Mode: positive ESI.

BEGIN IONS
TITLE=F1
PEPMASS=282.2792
282.2795 100 C18H36NO+ precursor
266.2588 7
265.2516 15 C18H33O+ (loss of NH3)
248.2433 6
247.2417 7 C18H31+ (loss of H2O + NH3)
209.1888 4 C14H25O+ (loss of C4H11N)
205.1835 4
191.1789 5
184.2006 5
167.1411 4 C11H19O+
163.1539 4
162.9085 3
156.1408 10
149.1323 15 C11H17+
142.1205 4
140.1194 5
139.1449 5
135.1178 4 C10H15+
123.1201 4
121.0996 7 C9H13+
114.0924 5 C6H12NO+
111.1173 4 C8H15+
100.0748 13 C5H10NO+
86.0582 10 C4H8NO+
85.1015 4 C6H13+
83.0842 13 C6H11+
81.0682 4 C6H9+
80.9495 4
END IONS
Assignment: Likely the lipid FA 18:1 amide (C18H35NO, [M+H]+). RT = 5.2 min

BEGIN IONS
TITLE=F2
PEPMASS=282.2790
282.2792 100 C18H36NO+ precursor
266.2568 7
265.2559 11
264.2658 3 C18H34N+ (loss of H2O)
248.2485 7
247.2419 11 C18H31+ (loss of H2O + NH3)
226.2247 6
191.1781 4
165.1612 4
164.1486 3
163.1550 3
156.1460 3
153.1506 3
149.1315 6 C11H17+
144.1432 3
139.1148 4
137.1337 3 C10H17+
135.1177 7 C10H15+
128.1069 3 C7H14NO+
125.0960 5 C8H13O+
114.0915 6 C6H12NO+
111.1167 7 C8H15+
111.0797 5 C7H11O+
100.0199 3
97.1003 7 C7H13+
95.0879 4
86.0620 5
83.0846 5 C6H11+
END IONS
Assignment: Composition C18H36NO+; not identified further. RT = 5.2 min

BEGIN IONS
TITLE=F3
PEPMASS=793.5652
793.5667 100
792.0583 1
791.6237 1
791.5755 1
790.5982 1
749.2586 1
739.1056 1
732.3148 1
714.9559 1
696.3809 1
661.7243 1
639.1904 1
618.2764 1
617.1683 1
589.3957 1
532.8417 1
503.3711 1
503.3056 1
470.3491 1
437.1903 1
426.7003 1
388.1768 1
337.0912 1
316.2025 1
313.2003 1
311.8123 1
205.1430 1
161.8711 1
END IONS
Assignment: Composition C40H82NaO13+; not identified further. Another ion of the same compound would help confirm this. RT = 5.3 min

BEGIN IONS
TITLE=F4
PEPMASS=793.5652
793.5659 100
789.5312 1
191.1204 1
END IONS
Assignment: Tentative composition C44H83NaO8P+. Another ion of the same compound would help confirm this. RT = 5.3 min

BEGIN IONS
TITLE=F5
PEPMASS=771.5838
769.5330 7
666.6734 9
592.2477 6
579.4617 8
541.3716 7
530.3039 7
510.4987 6
487.3415 6
431.3152 7
407.3268 6 C29H43O+
406.3342 7
389.2863 6
388.1060 8
361.2344 6 C22H33O4+
350.2758 11
321.8810 6
311.2850 7
291.2216 12
289.2404 21
233.1746 19 C12H25O4+
232.1931 8
231.1947 31 C13H27O3+
207.1017 6 C12H15O3+
175.1335 15 C9H19O3+
174.1519 10
173.1529 100 C10H21O2+
116.1173 11
115.1119 100 C7H15O+
END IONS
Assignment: Likely formula C40H82O13 ([M+H]+, ion C40H83O13+). Likely class: Organooxygen compounds. A better scan would help confirm this. RT = 5.3 min.
Candidates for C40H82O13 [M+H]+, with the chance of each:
0.31 CCCCOCC(C)OCC(C)OCC(C)OCC(C)OCC(C)OCC(C)OCC(C)OCC(C)OCC(C)OCC(C)OCC(C)OCC(C)O
0.28 CCCCOC(C)COC(C)COC(C)COC(C)COC(C)COC(C)COC(C)COC(C)COC(C)COC(C)COC(C)COC(C)CO
0.04 CCCCOCCCOCCCOCCCOCCCOCCCOCCCOCCCOCCCOCCCOCCCOCCCOCCCO
0.37 something else

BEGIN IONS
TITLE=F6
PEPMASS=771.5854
653.1837 5
651.6053 4
581.3450 5
534.3903 4
413.1461 5
371.1757 5
316.7795 6
309.2236 4
299.1355 5 C11H23O9+
290.2315 4
289.2327 8
251.1827 7 C12H27O5+
233.1742 7 C12H25O4+
232.1986 7
231.1928 14 C13H27O3+
225.1669 7
175.1427 5
174.1558 10
173.1529 100 C10H21O2+
168.1252 4
159.1384 5 C9H19O2+
133.0867 4 C6H13O3+
117.0905 11 C6H13O2+
116.1141 8
115.1117 66 C7H15O+
106.9655 5
101.0977 14
80.9488 6
END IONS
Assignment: Likely formula C40H82O13 ([M+H]+, ion C40H83O13+). Likely class: Organooxygen compounds. RT = 5.3 min.
Candidates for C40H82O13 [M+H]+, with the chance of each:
0.34 CCCCOCC(C)OCC(C)OCC(C)OCC(C)OCC(C)OCC(C)OCC(C)OCC(C)OCC(C)OCC(C)OCC(C)OCC(C)O
0.31 CCCCOC(C)COC(C)COC(C)COC(C)COC(C)COC(C)COC(C)COC(C)COC(C)COC(C)COC(C)COC(C)CO
0.05 CCCCOCCCOCCCOCCCOCCCOCCCOCCCOCCCOCCCOCCCOCCCOCCCOCCCO
0.30 something else

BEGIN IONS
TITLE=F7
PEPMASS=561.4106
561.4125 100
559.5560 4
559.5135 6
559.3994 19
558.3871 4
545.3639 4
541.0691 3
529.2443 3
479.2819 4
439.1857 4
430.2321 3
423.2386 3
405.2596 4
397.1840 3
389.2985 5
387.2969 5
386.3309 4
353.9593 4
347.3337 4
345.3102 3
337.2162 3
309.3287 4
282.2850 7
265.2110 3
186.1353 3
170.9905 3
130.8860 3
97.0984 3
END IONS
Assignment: Tentative composition C34H57O6+. A better scan would help confirm this. RT = 5.3 min

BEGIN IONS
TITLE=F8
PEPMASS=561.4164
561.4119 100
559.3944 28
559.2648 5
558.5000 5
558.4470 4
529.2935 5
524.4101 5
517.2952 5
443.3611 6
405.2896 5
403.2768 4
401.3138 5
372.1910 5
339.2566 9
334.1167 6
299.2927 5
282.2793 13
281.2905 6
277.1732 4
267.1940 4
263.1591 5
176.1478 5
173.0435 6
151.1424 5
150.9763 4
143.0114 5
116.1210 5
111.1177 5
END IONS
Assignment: Tentative composition C34H57O6+. A better scan would help confirm this. RT = 5.4 min

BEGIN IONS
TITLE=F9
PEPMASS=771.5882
769.4581 10
709.2814 12
681.2721 10
668.4520 10
654.2220 8
646.1787 11
633.2321 9
621.3731 10
604.3447 9
601.4219 11
597.2720 9
572.2565 8
565.3726 8
541.3737 9
537.1207 8
464.3423 10
431.9478 10
309.7313 15
289.2447 10
258.1682 8
233.1753 9 C12H25O4+
231.1935 42 C13H27O3+
222.1531 14
191.1351 10
175.1323 20 C9H19O3+
173.1542 100 C10H21O2+
117.0812 10
115.1112 53 C7H15O+
END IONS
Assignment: Likely formula C40H82O13 ([M+H]+, ion C40H83O13+). Likely class: Organooxygen compounds. A better scan would help confirm this. RT = 5.4 min.
Candidates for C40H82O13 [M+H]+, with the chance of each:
0.28 CCCCOCC(C)OCC(C)OCC(C)OCC(C)OCC(C)OCC(C)OCC(C)OCC(C)OCC(C)OCC(C)OCC(C)OCC(C)O
0.25 CCCCOC(C)COC(C)COC(C)COC(C)COC(C)COC(C)COC(C)COC(C)COC(C)COC(C)COC(C)COC(C)CO
0.04 CCCCOCCCOCCCOCCCOCCCOCCCOCCCOCCCOCCCOCCCOCCCOCCCOCCCO
0.43 something else

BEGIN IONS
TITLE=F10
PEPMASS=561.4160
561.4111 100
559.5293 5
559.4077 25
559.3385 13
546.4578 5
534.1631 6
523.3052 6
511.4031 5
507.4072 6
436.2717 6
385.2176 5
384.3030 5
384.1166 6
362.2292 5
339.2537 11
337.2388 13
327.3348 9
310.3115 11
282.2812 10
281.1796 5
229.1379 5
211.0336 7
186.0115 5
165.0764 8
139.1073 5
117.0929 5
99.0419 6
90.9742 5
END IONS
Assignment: Tentative composition C32H58NaO6+. A better scan would help confirm this. RT = 5.4 min

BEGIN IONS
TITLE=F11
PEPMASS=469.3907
452.3790 21
435.3481 14 C27H47O4+ (loss of CH6O)
434.3720 22
433.3659 92 C28H49O3+ (loss of 2 H2O)
417.3616 16
416.3554 44
415.3584 100 C28H47O2+ (loss of 3 H2O)
413.3365 14
405.3752 35 C27H49O2+ (loss of CH2O2 + H2O)
403.3544 19 C27H47O2+ (loss of CH6O3)
399.3422 12 C24H47O4+ (loss of C4H6O)
368.3689 15
367.3492 13
349.3387 20
327.2571 14
293.1268 14
291.2275 17
279.2311 15 C18H31O2+
264.2396 23
263.2328 28
231.2053 19
219.2079 13 C16H27+
185.1491 17
181.1590 18 C12H21O+
169.1234 17 C10H17O2+
153.1273 14 C10H17O+
121.1016 14 C9H13+
85.0269 15 C4H5O2+
END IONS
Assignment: Tentative composition C28H53O5+. A better scan would help confirm this. RT = 5.4 min

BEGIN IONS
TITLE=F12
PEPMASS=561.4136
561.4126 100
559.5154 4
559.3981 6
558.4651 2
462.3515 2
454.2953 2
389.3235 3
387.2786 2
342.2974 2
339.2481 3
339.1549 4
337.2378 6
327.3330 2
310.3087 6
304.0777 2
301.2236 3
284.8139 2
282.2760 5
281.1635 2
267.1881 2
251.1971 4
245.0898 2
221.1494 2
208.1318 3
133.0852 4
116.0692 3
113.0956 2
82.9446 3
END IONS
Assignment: Tentative composition C32H58NaO6+. A better scan would help confirm this. RT = 5.4 min

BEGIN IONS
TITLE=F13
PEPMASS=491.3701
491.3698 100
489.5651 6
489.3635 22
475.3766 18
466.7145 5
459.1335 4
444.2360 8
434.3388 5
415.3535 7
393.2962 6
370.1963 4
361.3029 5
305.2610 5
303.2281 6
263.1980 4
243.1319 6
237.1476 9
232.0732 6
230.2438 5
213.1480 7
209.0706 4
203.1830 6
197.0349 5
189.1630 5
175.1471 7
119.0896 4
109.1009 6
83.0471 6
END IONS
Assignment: Tentative composition C30H51O5+. A better scan would help confirm this. RT = 5.4 min

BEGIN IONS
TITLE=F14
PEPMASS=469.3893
469.3944 20
451.3789 9 C28H51O4+ (loss of H2O)
434.3697 25
433.3701 35 C28H49O3+ (loss of 2 H2O)
417.3606 18
416.3670 17
415.3563 100 C28H47O2+ (loss of 3 H2O)
406.3781 10
403.3907 9
397.3440 9 C28H45O+ (loss of H8O4)
387.3596 11 C27H47O+ (loss of CH6O4)
367.3505 12
350.3445 10
291.2339 21
281.2423 14
275.2740 14 C20H35+
275.2110 9
263.2439 13
223.2097 10
222.2257 8
206.1875 8
191.1798 9 C14H23+
153.1603 9
153.1243 14
125.1343 8
111.1155 15 C8H15+
107.0491 9 C7H7O+
103.0398 18 C4H7O3+
END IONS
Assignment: Tentative composition C28H53O5+. RT = 5.4 min

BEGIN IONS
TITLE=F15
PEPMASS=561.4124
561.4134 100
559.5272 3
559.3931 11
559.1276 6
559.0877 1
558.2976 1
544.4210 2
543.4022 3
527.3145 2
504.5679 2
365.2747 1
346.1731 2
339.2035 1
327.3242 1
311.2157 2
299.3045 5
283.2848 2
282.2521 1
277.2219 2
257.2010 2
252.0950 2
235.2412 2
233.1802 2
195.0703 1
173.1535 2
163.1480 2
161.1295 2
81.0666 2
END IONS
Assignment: Tentative composition C32H58NaO6+. A better scan would help confirm this. RT = 5.4 min

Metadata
Sample origin: Homo sapiens
Acquired on: maXis
Study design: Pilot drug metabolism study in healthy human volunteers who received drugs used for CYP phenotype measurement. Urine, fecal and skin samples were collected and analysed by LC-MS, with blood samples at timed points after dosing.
Dataset: DrugMetabolism
